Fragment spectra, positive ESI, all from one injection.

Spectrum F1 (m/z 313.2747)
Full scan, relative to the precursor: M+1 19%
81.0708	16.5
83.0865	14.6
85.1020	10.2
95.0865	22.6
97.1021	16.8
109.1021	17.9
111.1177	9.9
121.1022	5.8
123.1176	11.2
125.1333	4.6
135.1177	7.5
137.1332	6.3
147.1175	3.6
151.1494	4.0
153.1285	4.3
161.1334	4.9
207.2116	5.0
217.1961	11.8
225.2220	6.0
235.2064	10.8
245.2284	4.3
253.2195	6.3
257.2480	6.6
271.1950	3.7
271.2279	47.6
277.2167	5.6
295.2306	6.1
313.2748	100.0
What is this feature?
Ion formula C19H37O3+; adduct and structure open. Possibly formed in the source. (p = 0.99). RT = 1114 s Energy setting: 25.
Assigned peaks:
81.0708 = C6H9+
83.0865 = C6H11+
85.1020 = C6H13+
95.0865 = C7H11+
97.1021 = C7H13+
109.1021 = C8H13+
111.1177 = C8H15+
121.1022 = C9H13+ (C10H24O3 lost)
123.1176 = C9H15+ (C10H22O3 lost)
125.1333 = C9H17+ (C10H20O3 lost)
135.1177 = C10H15+ (C9H22O3 lost)
137.1332 = C10H17+ (C9H20O3 lost)
147.1175 = C11H15+ (C8H22O3 lost)
151.1494 = C11H19+ (C8H18O3 lost)
153.1285 = C10H17O+ (C9H20O2 lost)
161.1334 = C12H17+ (C7H20O3 lost)
207.2116 = C15H27+ (C4H10O3 lost)
217.1961 = C16H25+ (C3H12O3 lost)
245.2284 = C18H29+ (CH8O3 lost)
253.2195 = C16H29O2+ (C3H8O lost)
313.2748 = C19H37O3+ precursor

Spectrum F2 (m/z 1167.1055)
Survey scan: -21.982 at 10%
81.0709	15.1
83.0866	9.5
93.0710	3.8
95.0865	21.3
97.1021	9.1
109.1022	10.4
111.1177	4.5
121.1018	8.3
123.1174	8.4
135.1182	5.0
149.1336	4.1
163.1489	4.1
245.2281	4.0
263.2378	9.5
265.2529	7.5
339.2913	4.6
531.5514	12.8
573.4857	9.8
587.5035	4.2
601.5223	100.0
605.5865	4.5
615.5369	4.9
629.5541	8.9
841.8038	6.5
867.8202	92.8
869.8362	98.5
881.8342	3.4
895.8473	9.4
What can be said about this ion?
Ion formula C76H144NO6+; adduct and structure open. (p = 0.90). RT = 1119 s Energy setting: 25.
Assigned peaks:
81.0709 = C6H9+
83.0866 = C6H11+
95.0865 = C7H11+
97.1021 = C7H13+
109.1022 = C8H13+
111.1177 = C8H15+
121.1018 = C9H13+
123.1174 = C9H15+
135.1182 = C10H15+
149.1336 = C11H17+
163.1489 = C12H19+
245.2281 = C18H29+
339.2913 = C21H39O3+
867.8202 = C58H107O4+
869.8362 = C58H109O4+

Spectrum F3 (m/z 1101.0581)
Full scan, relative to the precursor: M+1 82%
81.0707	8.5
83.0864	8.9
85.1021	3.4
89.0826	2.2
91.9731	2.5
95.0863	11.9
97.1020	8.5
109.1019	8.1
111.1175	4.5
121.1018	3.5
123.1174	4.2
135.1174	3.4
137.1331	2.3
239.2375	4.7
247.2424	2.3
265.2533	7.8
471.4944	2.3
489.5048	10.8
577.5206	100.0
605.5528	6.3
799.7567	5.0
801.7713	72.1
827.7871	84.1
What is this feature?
Ion formula probably C71H138NO6+. This scan alone may not settle the call. RT = 1112 s Energy setting: 25.

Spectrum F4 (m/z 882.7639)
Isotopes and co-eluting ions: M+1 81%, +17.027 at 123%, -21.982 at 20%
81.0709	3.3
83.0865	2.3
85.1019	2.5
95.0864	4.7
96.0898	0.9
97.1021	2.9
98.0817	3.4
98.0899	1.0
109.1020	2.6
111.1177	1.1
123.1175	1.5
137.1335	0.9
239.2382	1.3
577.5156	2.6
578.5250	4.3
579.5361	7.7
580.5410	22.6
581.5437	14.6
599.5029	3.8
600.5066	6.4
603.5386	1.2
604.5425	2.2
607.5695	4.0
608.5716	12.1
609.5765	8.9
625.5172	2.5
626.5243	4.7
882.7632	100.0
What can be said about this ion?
Ion formula C55H102NaO6+; adduct and structure open. What was isolated is the M+1 isotope of that ion. RT = 1114 s Energy setting: 25.

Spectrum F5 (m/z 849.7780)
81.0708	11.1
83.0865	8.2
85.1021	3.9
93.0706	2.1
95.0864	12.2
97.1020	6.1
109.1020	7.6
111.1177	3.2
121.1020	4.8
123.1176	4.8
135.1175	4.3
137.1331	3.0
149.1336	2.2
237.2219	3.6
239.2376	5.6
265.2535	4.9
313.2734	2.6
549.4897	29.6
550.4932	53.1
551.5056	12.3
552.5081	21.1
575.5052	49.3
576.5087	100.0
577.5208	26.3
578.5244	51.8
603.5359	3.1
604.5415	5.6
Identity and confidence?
Ion formula C53H102NO6+; adduct and structure open. What was isolated is the M+1 isotope of that ion. RT = 1112 s Energy setting: 25.

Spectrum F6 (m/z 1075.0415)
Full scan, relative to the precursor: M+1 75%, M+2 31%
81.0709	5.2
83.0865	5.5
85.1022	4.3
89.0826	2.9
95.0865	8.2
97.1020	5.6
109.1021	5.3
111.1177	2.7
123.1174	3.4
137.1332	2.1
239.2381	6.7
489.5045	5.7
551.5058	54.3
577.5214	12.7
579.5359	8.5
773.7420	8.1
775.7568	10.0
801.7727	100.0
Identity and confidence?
Ion formula C69H136NO6+; adduct and structure open. RT = 1114 s Energy setting: 25.

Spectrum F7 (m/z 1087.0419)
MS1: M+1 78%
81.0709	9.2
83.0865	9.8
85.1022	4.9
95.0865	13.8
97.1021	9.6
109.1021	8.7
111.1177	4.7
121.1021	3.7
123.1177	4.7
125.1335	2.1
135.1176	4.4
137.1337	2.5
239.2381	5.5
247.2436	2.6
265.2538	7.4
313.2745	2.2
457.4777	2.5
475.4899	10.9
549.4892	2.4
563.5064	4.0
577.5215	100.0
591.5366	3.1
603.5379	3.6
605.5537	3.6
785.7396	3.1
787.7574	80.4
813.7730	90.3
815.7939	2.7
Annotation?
Ion formula probably C70H136NO6+. (p = 0.83). RT = 1108 s Energy setting: 25.
Assigned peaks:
81.0709 = C6H9+
83.0865 = C6H11+
85.1022 = C6H13+
95.0865 = C7H11+
97.1021 = C7H13+
109.1021 = C8H13+
111.1177 = C8H15+
123.1177 = C9H15+
135.1176 = C10H15+
239.2381 = C16H31O+
265.2538 = C18H33O+
475.4899 = C33H63O+
787.7574 = C52H99O4+
813.7730 = C54H101O4+

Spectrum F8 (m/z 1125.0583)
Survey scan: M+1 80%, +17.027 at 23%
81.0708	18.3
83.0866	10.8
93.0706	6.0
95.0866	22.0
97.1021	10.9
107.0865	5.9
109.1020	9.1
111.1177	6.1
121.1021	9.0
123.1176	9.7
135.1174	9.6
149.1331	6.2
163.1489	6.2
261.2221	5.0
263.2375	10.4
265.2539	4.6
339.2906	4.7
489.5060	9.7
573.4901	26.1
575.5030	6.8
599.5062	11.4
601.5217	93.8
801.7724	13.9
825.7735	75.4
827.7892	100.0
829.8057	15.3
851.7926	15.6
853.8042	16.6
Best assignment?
Likely formula C73H134O6 ([M+NH4]+, ion C73H138NO6+). (p = 0.78). RT = 1109 s Energy setting: 25.
Assigned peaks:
81.0708 = C6H9+
83.0866 = C6H11+
93.0706 = C7H9+
95.0866 = C7H11+
97.1021 = C7H13+
107.0865 = C8H11+
109.1020 = C8H13+
111.1177 = C8H15+
121.1021 = C9H13+
123.1176 = C9H15+
135.1174 = C10H15+
149.1331 = C11H17+
163.1489 = C12H19+
265.2539 = C18H33O+
489.5060 = C34H65O+
825.7735 = C55H101O4+
827.7892 = C55H103O4+
829.8057 = C55H105O4+
851.7926 = C57H103O4+

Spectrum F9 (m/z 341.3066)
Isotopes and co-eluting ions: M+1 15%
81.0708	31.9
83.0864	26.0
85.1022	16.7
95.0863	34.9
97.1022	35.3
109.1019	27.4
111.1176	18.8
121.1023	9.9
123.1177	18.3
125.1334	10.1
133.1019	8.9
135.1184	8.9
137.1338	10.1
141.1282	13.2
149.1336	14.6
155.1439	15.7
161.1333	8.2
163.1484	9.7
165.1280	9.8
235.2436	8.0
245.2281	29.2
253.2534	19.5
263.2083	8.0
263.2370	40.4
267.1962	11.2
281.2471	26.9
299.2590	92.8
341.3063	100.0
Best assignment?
Likely formula C21H40O3 ([M+H]+, ion C21H41O3+). (p = 0.84). RT = 1119 s Energy setting: 25.
Assigned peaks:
81.0708 = C6H9+
83.0864 = C6H11+
85.1022 = C6H13+
95.0863 = C7H11+
97.1022 = C7H13+
109.1019 = C8H13+
111.1176 = C8H15+
121.1023 = C9H13+
123.1177 = C9H15+
125.1334 = C9H17+
133.1019 = C10H13+
135.1184 = C10H15+
137.1338 = C10H17+
141.1282 = C9H17O+
149.1336 = C11H17+ (C10H24O3 lost)
155.1439 = C10H19O+ (C11H22O2 lost)
161.1333 = C12H17+ (C9H24O3 lost)
165.1280 = C11H17O+ (C10H24O2 lost)
235.2436 = C17H31+ (C4H10O3 lost)
245.2281 = C18H29+ (C3H12O3 lost)
341.3063 = C21H41O3+ precursor

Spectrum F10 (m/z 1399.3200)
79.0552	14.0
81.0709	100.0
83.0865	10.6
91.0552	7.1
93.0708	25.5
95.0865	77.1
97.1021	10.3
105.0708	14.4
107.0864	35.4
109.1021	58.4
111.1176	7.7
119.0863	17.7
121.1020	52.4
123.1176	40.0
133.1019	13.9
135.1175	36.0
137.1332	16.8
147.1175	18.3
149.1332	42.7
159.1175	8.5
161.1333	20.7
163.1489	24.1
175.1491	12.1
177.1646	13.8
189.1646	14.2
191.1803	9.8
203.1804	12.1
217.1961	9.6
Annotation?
Low-mass fragments fit 163.1489 C12H19+, 161.1333 C12H17+, 149.1332 C11H17+, 147.1175 C11H15+, 137.1332 C10H17+, 135.1175 C10H15+, 133.1019 C10H13+, 123.1176 C9H15+, 121.1020 C9H13+, 119.0863 C9H11+, 111.1176 C8H15+, 109.1021 C8H13+, 107.0864 C8H11+, 105.0708 C8H9+, 97.1021 C7H13+, 95.0865 C7H11+, 93.0708 C7H9+, 91.0552 C7H7+, 83.0865 C6H11+, 81.0709 C6H9+, 79.0552 C6H7+. RT = 1115 s Energy setting: 25.

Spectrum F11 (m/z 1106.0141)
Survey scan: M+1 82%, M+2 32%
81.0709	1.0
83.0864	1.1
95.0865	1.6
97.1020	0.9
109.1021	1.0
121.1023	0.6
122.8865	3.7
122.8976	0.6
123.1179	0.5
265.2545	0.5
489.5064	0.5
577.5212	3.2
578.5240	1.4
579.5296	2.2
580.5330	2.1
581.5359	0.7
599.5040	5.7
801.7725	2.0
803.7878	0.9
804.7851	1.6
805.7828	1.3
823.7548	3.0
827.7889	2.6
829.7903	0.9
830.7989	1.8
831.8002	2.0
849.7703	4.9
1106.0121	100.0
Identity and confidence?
Ion formula C71H134NaO6+; adduct and structure open. Another ion of the same compound would help confirm this. RT = 1113 s Energy setting: 25.

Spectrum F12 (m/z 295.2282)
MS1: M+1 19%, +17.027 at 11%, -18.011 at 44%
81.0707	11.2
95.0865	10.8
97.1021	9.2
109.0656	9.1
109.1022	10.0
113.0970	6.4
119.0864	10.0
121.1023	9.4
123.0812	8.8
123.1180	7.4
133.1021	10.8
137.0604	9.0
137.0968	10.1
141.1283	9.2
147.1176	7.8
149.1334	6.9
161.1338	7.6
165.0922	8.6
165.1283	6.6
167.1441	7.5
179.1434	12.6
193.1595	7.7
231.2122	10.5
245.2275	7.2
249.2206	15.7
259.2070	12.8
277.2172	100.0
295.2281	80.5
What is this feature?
Likely formula C18H30O3 ([M+H]+, ion C18H31O3+). RT = 1120 s Energy setting: 25.

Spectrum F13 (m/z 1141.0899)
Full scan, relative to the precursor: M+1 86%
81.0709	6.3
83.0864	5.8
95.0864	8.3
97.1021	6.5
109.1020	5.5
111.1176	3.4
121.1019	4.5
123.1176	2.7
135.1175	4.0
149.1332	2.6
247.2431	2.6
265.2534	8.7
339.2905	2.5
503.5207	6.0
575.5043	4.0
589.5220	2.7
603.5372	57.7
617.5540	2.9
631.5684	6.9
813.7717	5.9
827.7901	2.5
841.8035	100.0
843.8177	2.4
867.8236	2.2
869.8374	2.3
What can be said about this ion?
Ion formula C74H142NO6+; adduct and structure open. RT = 1116 s Energy setting: 25.

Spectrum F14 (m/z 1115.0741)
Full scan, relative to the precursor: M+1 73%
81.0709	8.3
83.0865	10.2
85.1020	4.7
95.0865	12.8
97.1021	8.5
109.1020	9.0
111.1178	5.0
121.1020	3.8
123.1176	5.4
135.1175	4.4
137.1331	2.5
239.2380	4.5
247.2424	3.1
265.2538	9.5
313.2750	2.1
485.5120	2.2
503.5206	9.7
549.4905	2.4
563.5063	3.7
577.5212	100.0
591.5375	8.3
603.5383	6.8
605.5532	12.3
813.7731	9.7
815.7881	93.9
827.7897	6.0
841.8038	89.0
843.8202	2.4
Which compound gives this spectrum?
Ion formula C72H140NO6+; adduct and structure open. RT = 1117 s Energy setting: 25.

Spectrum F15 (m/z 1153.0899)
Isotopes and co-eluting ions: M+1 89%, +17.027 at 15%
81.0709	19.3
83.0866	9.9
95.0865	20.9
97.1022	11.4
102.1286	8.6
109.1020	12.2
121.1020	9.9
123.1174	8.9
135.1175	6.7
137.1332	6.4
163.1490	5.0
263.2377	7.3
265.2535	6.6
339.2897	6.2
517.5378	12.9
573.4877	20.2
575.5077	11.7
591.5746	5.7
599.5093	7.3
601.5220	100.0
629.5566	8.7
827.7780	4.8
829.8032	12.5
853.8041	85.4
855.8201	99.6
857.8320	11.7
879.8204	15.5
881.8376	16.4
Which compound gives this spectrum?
Ion formula probably C75H142NO6+. RT = 1117 s Energy setting: 25.

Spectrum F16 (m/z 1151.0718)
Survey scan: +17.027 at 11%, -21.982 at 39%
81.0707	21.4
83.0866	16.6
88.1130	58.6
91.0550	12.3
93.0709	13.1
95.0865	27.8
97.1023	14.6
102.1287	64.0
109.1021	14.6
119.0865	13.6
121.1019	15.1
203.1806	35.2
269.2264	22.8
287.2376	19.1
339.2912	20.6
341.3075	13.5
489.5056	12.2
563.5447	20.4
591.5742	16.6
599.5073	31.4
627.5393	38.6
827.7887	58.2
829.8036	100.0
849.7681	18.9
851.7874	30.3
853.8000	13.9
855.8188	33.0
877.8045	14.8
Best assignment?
Ion formula probably C75H140NO6+. Class: Glycerolipids. (p = 0.88). RT = 1111 s Energy setting: 25.
Assigned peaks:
81.0707 = C6H9+
83.0866 = C6H11+
91.0550 = C7H7+
93.0709 = C7H9+
95.0865 = C7H11+
97.1023 = C7H13+
109.1021 = C8H13+
119.0865 = C9H11+
121.1019 = C9H13+
203.1806 = C15H23+
339.2912 = C21H39O3+
341.3075 = C21H41O3+
489.5056 = C34H65O+
827.7887 = C55H103O4+

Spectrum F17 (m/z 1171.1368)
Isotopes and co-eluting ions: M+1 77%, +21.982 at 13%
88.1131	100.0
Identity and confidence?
Ion formula C76H148NO6+; adduct and structure open. Class: Glycerolipids. This scan alone may not settle the call. (p = 0.94). RT = 1115 s Energy setting: 25.

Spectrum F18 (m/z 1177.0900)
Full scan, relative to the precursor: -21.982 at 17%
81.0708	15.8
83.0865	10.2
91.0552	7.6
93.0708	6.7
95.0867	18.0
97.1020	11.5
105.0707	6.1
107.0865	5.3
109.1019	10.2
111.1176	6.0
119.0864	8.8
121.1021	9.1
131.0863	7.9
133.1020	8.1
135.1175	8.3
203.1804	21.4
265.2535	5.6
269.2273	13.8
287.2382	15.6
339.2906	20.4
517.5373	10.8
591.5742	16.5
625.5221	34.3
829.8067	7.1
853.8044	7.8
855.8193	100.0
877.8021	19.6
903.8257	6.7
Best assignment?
Ion formula C77H142NO6+; adduct and structure open. RT = 1111 s Energy setting: 25.

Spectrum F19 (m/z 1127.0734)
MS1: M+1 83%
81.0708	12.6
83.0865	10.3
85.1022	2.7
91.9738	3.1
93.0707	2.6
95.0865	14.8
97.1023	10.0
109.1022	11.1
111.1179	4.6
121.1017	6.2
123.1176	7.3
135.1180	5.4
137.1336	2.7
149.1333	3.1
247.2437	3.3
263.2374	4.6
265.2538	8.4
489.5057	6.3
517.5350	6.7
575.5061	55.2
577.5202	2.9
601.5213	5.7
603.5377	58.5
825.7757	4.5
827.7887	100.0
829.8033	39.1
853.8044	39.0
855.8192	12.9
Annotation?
Ion formula probably C73H140NO6+. RT = 1116 s Energy setting: 25.

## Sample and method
MS platform: Thermo Q Exactive Plus Orbitrap
Run type: pooled QC
Method: positive mode, reversed phase C18
Sample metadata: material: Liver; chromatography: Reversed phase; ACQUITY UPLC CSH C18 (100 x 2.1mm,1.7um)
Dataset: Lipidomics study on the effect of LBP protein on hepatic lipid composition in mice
